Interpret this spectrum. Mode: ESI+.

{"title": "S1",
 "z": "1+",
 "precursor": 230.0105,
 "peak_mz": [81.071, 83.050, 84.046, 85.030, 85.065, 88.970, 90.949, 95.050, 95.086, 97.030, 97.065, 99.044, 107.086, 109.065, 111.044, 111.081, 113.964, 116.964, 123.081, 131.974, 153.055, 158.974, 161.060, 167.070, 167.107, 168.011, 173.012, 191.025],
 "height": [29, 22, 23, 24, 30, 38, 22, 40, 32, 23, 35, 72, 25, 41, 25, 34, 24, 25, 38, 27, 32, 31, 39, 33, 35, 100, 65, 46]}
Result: Low-mass fragments fit 111.044 C6H7O2+, 99.044 C5H7O2+, 95.050 C6H7O+. No confident formula. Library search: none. It comes off at 0.6 min.

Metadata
Listed for the study as a whole: Homo sapiens, environmental samples
Acquired on: Orbitrap (Q-Exactive)
Preparation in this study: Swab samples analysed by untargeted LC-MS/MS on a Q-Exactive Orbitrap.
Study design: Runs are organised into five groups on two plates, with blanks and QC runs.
Material: swab
